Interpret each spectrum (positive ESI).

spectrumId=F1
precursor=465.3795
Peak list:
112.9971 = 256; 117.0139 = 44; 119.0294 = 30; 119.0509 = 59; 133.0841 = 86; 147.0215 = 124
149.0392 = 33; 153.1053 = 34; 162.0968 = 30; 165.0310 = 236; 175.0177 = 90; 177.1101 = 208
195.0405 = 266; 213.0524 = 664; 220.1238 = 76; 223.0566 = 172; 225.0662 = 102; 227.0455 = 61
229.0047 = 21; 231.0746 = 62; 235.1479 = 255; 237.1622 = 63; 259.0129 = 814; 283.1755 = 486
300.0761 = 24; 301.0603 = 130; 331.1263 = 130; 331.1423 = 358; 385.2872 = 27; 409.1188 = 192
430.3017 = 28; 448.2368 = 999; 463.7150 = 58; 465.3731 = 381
Ion formula probably C25H53O7+. This ion alone may not settle the call. Some main peaks are unassigned, so the spectrum may be mixed. It comes off at 2.0 min.

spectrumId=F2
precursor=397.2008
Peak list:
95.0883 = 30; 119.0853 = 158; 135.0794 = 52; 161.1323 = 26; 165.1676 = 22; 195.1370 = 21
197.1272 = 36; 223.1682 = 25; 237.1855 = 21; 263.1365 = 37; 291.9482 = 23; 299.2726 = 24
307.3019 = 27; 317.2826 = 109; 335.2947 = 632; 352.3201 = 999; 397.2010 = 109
Ion formula probably C24H29O5+. This spectrum alone may not be enough to confirm it. Some main peaks are unassigned, so the spectrum may be mixed. It comes off at 2.1 min.

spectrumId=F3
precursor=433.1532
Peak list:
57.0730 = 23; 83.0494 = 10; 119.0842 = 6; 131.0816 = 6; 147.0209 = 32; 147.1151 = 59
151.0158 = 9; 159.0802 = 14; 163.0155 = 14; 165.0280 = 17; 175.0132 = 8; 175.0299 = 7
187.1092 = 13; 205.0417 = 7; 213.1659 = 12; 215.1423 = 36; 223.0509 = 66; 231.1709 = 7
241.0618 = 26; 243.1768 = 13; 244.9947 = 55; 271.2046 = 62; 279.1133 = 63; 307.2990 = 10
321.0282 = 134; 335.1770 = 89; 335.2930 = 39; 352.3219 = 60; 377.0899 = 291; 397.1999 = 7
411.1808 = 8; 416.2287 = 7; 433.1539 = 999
Losses from the precursor: C4H8 to 377.0899, H3PO4 to 335.1770. It comes off at 2.1 min.

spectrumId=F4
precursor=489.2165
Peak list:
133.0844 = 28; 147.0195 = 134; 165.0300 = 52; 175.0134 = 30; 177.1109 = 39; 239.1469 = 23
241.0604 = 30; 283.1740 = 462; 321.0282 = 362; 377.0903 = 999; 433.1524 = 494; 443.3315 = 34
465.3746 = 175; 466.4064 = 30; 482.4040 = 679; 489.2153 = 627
Ion formula probably C23H39O7P2+. This ion alone may not settle the call. Confidence 0.76. It comes off at 2.1 min.
Peaks: 489.2153: precursor | 433.1524: C19H31O7P2+ (loss of C4H8) | 377.0903: C15H23O7P2+ | 321.0282: C11H15O7P2+ | 165.0300: C5H10O4P+ | 147.0195: C5H8O3P+

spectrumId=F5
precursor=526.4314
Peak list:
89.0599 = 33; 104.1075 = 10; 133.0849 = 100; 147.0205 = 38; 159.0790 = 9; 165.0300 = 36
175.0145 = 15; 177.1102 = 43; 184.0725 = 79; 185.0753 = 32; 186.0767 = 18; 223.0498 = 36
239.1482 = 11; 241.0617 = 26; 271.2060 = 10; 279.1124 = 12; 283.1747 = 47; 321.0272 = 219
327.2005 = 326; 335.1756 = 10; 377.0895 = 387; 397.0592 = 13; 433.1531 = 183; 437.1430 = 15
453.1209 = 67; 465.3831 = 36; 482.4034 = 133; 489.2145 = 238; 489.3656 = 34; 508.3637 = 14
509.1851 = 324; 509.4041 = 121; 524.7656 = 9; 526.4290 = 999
Likely formula C27H56O8 ([M+NH4]+, ion C27H60NO8+). It comes off at 2.2 min.

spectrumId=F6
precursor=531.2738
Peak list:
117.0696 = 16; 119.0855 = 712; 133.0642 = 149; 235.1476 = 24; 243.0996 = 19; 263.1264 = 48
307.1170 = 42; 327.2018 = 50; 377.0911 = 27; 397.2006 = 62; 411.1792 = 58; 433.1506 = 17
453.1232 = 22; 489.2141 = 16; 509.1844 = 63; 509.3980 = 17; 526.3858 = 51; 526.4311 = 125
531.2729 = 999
Ion formula probably C33H39O6+. This ion alone may not settle the call. Confidence 0.84. It comes off at 2.2 min.
Peaks: 531.2729: precursor | 411.1792: C24H27O6+ | 397.2006: C24H29O5+ | 307.1170: C16H19O6+ | 263.1264: C15H19O4+ | 133.0642: C9H9O+ | 119.0855: C9H11+

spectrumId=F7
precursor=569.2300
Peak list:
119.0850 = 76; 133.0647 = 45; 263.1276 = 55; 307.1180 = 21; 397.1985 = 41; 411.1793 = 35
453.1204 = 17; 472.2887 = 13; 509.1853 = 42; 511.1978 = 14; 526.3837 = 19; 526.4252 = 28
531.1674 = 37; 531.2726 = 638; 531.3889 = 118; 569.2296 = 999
Ion formula probably C33H38KO6+. This ion alone may not settle the call. It comes off at 2.2 min.

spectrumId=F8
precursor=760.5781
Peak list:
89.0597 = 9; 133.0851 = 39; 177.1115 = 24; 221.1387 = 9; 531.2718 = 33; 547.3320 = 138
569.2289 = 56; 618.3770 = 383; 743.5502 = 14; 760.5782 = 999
Ion formula probably C38H82NO13+. It comes off at 2.2 min.

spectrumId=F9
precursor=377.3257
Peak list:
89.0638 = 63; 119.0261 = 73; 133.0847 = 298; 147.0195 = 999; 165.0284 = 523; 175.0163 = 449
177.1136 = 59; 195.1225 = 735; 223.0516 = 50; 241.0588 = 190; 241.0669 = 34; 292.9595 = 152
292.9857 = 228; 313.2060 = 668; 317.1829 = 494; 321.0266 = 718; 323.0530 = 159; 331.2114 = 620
Likely formula C21H44O5 ([M+H]+, ion C21H45O5+). It comes off at 2.2 min.

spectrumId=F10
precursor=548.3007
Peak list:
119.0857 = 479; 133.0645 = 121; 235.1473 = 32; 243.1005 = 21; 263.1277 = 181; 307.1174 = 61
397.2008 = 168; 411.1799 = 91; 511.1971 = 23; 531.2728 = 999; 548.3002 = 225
Likely formula C33H38O6 ([M+NH4]+, ion C33H42NO6+). Confidence 0.90. It comes off at 2.2 min.
Peaks: 548.3002: precursor | 531.2728: C33H39O6+ (loss of NH3) | 411.1799: C24H27O6+ | 397.2008: C24H29O5+ | 307.1174: C16H19O6+ | 263.1277: C15H19O4+ | 133.0645: C9H9O+ | 119.0857: C9H11+

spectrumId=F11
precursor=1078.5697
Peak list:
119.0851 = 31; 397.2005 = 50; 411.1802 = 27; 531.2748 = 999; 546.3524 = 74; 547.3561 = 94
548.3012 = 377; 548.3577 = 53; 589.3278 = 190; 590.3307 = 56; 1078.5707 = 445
Ion formula probably C66H80NO12+. This ion alone may not settle the call. Some main peaks are unassigned, so the spectrum may be mixed. It comes off at 2.2 min.

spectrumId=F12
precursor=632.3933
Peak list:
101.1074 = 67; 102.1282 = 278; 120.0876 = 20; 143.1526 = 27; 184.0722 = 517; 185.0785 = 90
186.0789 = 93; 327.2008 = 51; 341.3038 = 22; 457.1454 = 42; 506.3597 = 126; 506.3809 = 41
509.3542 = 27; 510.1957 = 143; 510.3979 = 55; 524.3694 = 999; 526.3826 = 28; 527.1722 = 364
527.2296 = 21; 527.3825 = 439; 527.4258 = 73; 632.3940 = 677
Tentatively the lipid PS 26:1 (C32H60NO10P, [M+H-H2O]+). Confidence 0.58. It comes off at 2.2 min.
Peaks: 632.3940: precursor | 527.3825: C30H56O5P+ | 524.3694: C26H55NO7P+ | 506.3597: C26H53NO6P+ | 184.0722: C5H15NO4P+ | 102.1282: C6H16N+

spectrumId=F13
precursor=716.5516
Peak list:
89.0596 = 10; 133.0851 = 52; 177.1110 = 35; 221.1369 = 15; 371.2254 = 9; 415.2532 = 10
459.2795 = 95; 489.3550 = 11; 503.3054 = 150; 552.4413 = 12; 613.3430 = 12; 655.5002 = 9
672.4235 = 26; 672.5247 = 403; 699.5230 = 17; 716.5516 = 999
Ion formula probably C36H78NO12+. It comes off at 2.2 min.

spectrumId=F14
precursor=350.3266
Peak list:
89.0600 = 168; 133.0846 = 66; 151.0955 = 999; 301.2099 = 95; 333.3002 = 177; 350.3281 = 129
[M+NH4]+ of C19H40O4; a weak lead is 2-[2-(2-tridecoxyethoxy)ethoxy]ethanol, CCCCCCCCCCCCCOCCOCCOCCO or something close to it. Confidence 0.51. It comes off at 2.3 min.
Peaks: 350.3281: precursor | 333.3002: C19H41O4+ (loss of NH3) | 151.0955: C6H15O4+
Ranked candidates for C19H40O4 [M+NH4]+: 51% 2-[2-(2-tridecoxyethoxy)ethoxy]ethanol, CCCCCCCCCCCCCOCCOCCOCCO | 49% not listed

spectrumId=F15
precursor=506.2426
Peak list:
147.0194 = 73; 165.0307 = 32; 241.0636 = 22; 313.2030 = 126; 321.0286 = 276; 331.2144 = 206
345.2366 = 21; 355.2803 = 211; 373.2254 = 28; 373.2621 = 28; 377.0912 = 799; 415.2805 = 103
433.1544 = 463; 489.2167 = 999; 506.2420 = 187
Likely formula C23H38O7P2 ([M+NH4]+, ion C23H42NO7P2+). Confidence 0.79. It comes off at 2.3 min.
Peaks: 506.2420: precursor | 489.2167: C23H39O7P2+ (loss of NH3) | 433.1544: C19H31O7P2+ (loss of C4H11N) | 377.0912: C15H23O7P2+ | 331.2144: C14H37O4P2+ | 321.0286: C11H15O7P2+ | 147.0194: C5H8O3P+
Ranked candidates for C23H38O7P2 [M+NH4]+: 18% CC(C)(C)c1cc(C(C)(C)C)c(OP2OCC3(CO2)COP(=O)(O)OC3)c(C(C)(C)C)c1 (in silico) | 82% not listed

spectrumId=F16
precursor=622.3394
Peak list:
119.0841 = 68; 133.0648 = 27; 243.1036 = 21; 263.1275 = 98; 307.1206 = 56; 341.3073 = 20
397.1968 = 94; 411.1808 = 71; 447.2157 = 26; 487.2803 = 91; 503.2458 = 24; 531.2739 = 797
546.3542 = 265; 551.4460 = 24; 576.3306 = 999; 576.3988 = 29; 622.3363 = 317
Losses from the precursor: CH2O2 to 576.3306, C3H9NO2 to 531.2739. It comes off at 2.3 min.

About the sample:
Species: Mus musculus
Preparation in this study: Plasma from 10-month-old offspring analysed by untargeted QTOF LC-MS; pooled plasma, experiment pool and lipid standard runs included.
This injection: treatment: maternal Mediterranean diet plus BPA; material: plasma; time: 10 months
Study: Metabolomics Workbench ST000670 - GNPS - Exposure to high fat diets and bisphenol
